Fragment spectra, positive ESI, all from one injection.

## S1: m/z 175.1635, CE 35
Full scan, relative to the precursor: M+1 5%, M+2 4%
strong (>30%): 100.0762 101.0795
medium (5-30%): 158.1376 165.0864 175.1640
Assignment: Tentatively N-[3-(3-aminopropylamino)propyl]acetamide, CC(=O)NCCCNCCCN (C8H19N3O, [M+H]+). Likely class: Carboxylic acids and derivatives. The selected precursor is its M+1 isotope peak. Retention 1155 s.

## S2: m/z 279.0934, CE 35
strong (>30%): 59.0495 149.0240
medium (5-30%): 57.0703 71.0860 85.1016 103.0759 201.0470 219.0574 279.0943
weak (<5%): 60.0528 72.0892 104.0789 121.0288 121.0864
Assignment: Best ion formula, uncertain: C18H16OP+. Some main peaks are unassigned, so the spectrum may be mixed. The spectrum may be mixed. Retention 1155 s.

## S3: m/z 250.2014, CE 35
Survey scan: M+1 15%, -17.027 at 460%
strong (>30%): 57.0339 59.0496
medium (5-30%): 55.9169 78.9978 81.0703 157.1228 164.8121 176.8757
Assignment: Best ion formula, uncertain: C12H28NO4+. Retention 1155 s.
Assigned peaks: 157.1228: C9H17O2+ (C3H11NO2 lost); 81.0703: C6H9+; 59.0496: C3H7O+; 57.0339: C3H5O+
Candidates for C12H24O4 [M+NH4]+, with the chance of each: C=CCOCC(C)OCC(C)OCC(C)O (0.31); 2-[2-(2-prop-2-enoxypropoxy)propoxy]propan-1-ol, C=CCOC(C)COC(C)COC(C)CO (0.05); something else (0.64)

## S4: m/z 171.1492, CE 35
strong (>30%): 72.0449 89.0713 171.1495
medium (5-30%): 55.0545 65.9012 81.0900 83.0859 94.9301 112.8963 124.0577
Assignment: Tentatively 3-Cyclohexyl-1,1-dimethylurea, CN(C)C(=O)NC1CCCCC1 (C9H18N2O, [M+H]+). Retention 1155 s.
Assigned peaks: 171.1495: C9H19N2O+ (precursor); 89.0713: C3H9N2O+ (C6H10 lost); 83.0859: C6H11+ (C3H8N2O lost); 72.0449: C3H6NO+ (C6H13N lost); 55.0545: C4H7+
Candidates for C9H18N2O [M+H]+, with the chance of each: 3-Cyclohexyl-1,1-dimethylurea, CN(C)C(=O)NC1CCCCC1 (0.60); N,N,4,4,6-pentamethyl-5,6-dihydro-1,3-oxazin-2-amine, CC1CC(C)(C)N=C(N(C)C)O1 (0.05); something else (0.35)

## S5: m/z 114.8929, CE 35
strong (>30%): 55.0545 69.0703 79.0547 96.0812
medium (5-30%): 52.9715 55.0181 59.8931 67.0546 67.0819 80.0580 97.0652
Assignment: No formula scored well. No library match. The spectrum may be mixed. Retention 1155 s.

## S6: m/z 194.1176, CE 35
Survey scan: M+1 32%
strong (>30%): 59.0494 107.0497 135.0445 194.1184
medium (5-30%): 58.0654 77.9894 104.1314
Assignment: Neutral losses: C3H9N to 135.0445. No formula scored well. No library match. Retention 1155 s.

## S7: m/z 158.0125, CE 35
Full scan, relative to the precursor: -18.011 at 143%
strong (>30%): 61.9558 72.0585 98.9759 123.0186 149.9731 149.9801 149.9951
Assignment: Reads as inorganic or metal-containing ion. Retention 1156 s.

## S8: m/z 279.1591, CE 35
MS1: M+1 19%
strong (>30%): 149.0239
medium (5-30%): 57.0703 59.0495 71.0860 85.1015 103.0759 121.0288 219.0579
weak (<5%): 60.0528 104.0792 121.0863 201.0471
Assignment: Ion C16H23O4+, likely [M+H]+ of C16H22O4; structure open. Likely class: Benzene and substituted derivatives. Retention 1156 s.
Assigned peaks: 149.0239: C8H5O3+; 121.0288: C7H5O2+; 103.0759: C5H11O2+; 85.1015: C6H13+; 71.0860: C5H11+; 59.0495: C3H7O+; 57.0703: C4H9+
Candidates for C16H22O4 [M+H]+, with the chance of each: Dibutyl phthalate, CCCCOC(=O)c1ccccc1C(=O)OCCCC (0.30); Octyl hydrogen phthalate, CCCCCCCCOC(=O)c1ccccc1C(=O)O (0.09); Diisobutyl phthalate, CC(C)COC(=O)c1ccccc1C(=O)OCC(C)C (0.08); something else (0.53)

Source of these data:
Organism: Vibrio cholerae
Instrument: Thermo Fusion Orbitrap
Method: hilic pos
Strain: N16961 background
Material: bacterial cells
Sample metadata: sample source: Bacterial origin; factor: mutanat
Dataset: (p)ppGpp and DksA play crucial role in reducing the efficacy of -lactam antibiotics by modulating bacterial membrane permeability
